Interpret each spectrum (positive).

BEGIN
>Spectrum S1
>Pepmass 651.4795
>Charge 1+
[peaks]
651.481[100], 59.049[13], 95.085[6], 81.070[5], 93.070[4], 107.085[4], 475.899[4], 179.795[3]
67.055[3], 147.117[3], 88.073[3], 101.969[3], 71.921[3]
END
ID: Tentative formulas, best first: C36H68NaO8+ (64% of fragment height); C38H67O8+ (64% of fragment height). Fragments with one fitting formula: 107.085 C8H11+, 95.085 C7H11+, 93.070 C7H9+, 81.070 C6H9+, 59.049 C3H7O+. Elutes at 570 s.

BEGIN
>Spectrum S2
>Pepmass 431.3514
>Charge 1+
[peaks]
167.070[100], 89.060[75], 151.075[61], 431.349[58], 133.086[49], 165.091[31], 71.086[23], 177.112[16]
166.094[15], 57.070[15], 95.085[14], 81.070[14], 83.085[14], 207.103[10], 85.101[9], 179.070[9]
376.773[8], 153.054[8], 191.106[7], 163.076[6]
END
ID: Fragments with one fitting formula: 133.086 C6H13O3+, 95.085 C7H11+, 89.060 C4H9O2+, 71.086 C5H11+, 57.070 C4H9+. Elutes at 569 s.

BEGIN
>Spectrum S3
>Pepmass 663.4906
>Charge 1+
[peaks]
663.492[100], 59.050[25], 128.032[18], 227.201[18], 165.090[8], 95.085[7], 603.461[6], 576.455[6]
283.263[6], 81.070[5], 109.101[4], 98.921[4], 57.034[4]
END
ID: [M+Na]+ of C36H68N2O7; a weak lead is Topostin D (D640), CCCCCCCCCCCCCC(CC(=O)NCC(=O)NC(CO)C(=O)O)OC(=O)CCCCCCCCCCCC(C)C or something close to it. Likely class: Carboxylic acids and derivatives. This scan alone may not settle the call. Estimated probability 0.52. Elutes at 569 s.
Ranked candidates for C36H68N2O7 [M+Na]+: CC(C)CCCCCCCCCCCC(=O)OC(CCCCCCCCCCC(C)C)CC(=O)NCC(=O)NC(CO)C(=O)O: 30%; Topostin D (D640), CCCCCCCCCCCCCC(CC(=O)NCC(=O)NC(CO)C(=O)O)OC(=O)CCCCCCCCCCCC(C)C: 9%; NAGlySer 15:0/16:0, CCCCCCCCCCCCCCC(=O)OC(CCCCCCCC)CCCCCCC(=O)NCC(=O)NC(CO)C(=O)O: 7%; other: 54%

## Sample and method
Organism: Homo sapiens
Instrument: Q Exactive
Study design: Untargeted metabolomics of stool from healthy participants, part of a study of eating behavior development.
Sample: method: C18 RP-UHPLC, Q Exactive, positive mode; clinical group: healthy; extract: ethanol-water (9:1); material: stool
Data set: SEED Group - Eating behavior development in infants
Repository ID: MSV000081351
